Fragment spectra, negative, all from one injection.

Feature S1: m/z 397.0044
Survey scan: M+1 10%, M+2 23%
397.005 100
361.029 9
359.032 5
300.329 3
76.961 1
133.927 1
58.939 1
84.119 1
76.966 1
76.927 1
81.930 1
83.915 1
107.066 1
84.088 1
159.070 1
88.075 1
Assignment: Best ion formula, uncertain: C12H18Cl3O8-. The selected precursor is its M+2 isotope peak. Retention 4.3 min.

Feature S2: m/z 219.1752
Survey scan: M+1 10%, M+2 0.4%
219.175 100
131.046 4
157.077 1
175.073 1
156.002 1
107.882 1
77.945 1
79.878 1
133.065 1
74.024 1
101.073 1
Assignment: Best ion formula, uncertain: C15H23O-. This scan alone may not settle the call. Retention 8.6 min.

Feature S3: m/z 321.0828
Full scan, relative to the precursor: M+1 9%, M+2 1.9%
321.083 100 C12H17O10- precursor
261.062 13 C10H13O8-
174.017 10 C6H6O6-•
159.029 6
113.995 3
113.024 2
129.018 2
71.013 2
157.014 2 C6H5O5-
156.125 1
85.028 1
72.992 1
111.008 1 C5H3O3-
99.008 1
87.007 1
68.997 1
133.858 1
125.023 1
217.072 1 C9H13O6-
107.066 1
201.040 1 C8H9O6-
Assignment: The ion is C12H17O10-. This scan alone may not settle the call. Retention 10.4 min.

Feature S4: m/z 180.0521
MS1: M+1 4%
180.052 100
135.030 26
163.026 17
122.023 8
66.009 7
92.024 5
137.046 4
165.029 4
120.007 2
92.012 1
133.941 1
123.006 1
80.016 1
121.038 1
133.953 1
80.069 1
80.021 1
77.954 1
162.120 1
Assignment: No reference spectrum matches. Candidate ion formulas, none certain: C6H14NOS2- (score 0.10, explains 54%). Mass differences fit NH3 to 163.026, HNCO to 137.046, CH3NO to 135.030. Retention 7.5 min.

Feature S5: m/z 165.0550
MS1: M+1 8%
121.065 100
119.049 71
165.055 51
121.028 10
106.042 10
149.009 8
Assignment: The ion is C9H9O3-. This scan alone may not settle the call. Retention 5.2 min.

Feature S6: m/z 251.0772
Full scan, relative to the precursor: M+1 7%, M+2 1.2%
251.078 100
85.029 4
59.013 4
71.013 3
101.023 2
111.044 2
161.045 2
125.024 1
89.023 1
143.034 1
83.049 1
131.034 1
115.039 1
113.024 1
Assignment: Best ion formula, uncertain: C9H15O8-. This scan alone may not settle the call. Retention 10.9 min.

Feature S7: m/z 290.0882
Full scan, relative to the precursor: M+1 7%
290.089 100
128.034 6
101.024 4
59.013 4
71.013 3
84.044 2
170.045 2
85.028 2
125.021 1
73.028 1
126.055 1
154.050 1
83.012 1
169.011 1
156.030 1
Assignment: The ion is C11H16NO8-. This scan alone may not settle the call. Retention 10.0 min.

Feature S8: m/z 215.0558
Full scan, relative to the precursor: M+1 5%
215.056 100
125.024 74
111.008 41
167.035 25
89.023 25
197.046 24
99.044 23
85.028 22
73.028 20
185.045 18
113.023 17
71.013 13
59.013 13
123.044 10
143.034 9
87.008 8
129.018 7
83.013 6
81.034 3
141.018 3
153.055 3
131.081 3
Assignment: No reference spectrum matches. No confident formula. Mass differences fit H2O to 197.046, CH2O to 185.045. Retention 8.1 min.

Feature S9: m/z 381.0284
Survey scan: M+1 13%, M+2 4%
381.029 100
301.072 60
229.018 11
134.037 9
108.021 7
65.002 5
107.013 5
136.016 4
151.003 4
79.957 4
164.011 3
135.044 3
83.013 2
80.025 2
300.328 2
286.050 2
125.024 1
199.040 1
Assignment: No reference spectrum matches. Candidate ion formulas, none certain: C10H14N4O8PS- (score 0.40, explains 83%). Mass differences fit SO3 to 301.072. Retention 5.0 min.

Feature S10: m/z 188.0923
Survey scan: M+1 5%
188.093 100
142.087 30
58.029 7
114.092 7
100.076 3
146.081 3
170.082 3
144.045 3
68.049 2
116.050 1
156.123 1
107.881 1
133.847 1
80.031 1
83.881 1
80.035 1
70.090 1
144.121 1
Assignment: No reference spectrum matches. No confident formula. Mass differences fit CH2O2 to 142.087, C2H2O3 to 114.092. Retention 5.9 min.

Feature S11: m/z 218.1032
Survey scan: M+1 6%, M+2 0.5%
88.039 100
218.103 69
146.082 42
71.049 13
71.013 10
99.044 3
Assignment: The ion is C9H16NO5-. Retention 6.0 min.

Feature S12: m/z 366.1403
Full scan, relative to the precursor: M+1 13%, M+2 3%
163.061 100 C6H11O5-
202.072 89 C8H12NO5-
73.028 8
300.376 7
84.044 6
145.049 3
59.012 2
99.044 2
Assignment: Best ion formula, uncertain: C14H24NO10-. Retention 7.8 min.

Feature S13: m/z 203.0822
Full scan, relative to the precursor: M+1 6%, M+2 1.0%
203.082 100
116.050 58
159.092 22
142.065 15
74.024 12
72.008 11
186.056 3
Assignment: Best ion formula, uncertain: C11H11N2O2-. This spectrum alone may not be enough to confirm it. Retention 8.2 min.

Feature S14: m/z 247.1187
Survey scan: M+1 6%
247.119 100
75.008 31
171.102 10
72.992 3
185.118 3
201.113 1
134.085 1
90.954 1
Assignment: The ion is C11H19O6-. This ion alone may not settle the call. Retention 8.6 min.

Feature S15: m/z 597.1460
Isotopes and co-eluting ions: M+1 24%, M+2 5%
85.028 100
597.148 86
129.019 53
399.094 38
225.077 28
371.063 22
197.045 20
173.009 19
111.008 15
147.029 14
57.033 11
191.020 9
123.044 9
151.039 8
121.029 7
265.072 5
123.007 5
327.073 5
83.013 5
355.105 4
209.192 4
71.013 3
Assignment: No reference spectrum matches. Candidate ion formulas, none certain: C20H30N4O15P- (score 0.08, explains 100%). Retention 6.8 min.

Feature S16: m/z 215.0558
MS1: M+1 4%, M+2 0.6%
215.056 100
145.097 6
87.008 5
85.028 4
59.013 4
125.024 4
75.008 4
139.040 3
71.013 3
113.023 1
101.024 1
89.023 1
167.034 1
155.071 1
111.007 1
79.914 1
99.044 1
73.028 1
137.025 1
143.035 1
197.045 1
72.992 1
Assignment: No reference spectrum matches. No confident formula. Mass differences fit H2O to 197.045. Retention 9.3 min.

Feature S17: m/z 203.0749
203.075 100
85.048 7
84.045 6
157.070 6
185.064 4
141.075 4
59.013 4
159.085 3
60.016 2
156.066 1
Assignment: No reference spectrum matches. No confident formula. Mass differences fit H2O to 185.064, CO2 to 159.085, CH2O2 to 157.070. Retention 7.8 min.

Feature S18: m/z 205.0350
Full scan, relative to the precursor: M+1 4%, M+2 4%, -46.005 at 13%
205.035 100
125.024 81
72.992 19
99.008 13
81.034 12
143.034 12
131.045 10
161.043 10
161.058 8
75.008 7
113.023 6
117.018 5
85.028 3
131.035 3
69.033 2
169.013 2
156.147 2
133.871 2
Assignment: Best ion formula, uncertain: C7H9O7-. This ion alone may not settle the call. Retention 9.4 min.

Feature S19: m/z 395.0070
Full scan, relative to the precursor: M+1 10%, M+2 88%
395.008 100 C12H18Cl3O8- precursor
359.031 10 C12H17Cl2O8-
156.002 2
83.974 2
83.994 1
83.969 1
87.924 1
87.955 1
168.853 1
59.948 1
83.980 1
159.208 1
61.974 1
Assignment: [M-H]- of C12H19Cl3O8; probably Sucralose, OCC1OC(OC2(CCl)OC(CCl)C(O)C2O)C(O)C(O)C1Cl or a near isomer. Class: Organooxygen compounds. Retention 4.0 min.
Candidates for C12H19Cl3O8 [M-H]-, with the chance of each: 0.45 Sucralose, OCC1OC(OC2(CCl)OC(CCl)C(O)C2O)C(O)C(O)C1Cl; 0.05 OCC1OC(OC2(CCl)OC(CCl)C(Cl)C2O)C(O)C(O)C1O; 0.50 none of these

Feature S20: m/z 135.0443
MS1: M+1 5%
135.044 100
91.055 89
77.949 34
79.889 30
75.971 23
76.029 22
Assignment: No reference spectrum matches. No confident formula. Mass differences fit CO2 to 91.055, C3H9N to 75.971. Retention 3.9 min.

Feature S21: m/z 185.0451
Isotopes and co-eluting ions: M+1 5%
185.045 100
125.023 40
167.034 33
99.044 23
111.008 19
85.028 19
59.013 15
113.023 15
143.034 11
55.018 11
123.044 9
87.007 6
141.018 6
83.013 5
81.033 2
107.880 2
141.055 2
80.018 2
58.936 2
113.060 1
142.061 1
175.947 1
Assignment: Best ion formula, uncertain: C8H9O5-. This spectrum alone may not be enough to confirm it. Retention 6.6 min.

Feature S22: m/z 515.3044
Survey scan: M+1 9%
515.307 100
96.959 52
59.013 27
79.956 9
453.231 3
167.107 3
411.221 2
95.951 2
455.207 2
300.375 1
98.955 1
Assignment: Best ion formula, uncertain: C27H47O7S-. This scan alone may not settle the call. Retention 3.0 min.

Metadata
Sample origin: Homo sapiens
Acquired on: Thermo Q Exactive HF hybrid Orbitrap
Sample metadata: time: infancy; material: feces; clinical group: not peanut allergic (tolerant); allergic infant: Tolerant infant; chromatography: HILIC; SeQuant ZIC-pHILIC (150 x 2.1 mm,5um)
Dataset: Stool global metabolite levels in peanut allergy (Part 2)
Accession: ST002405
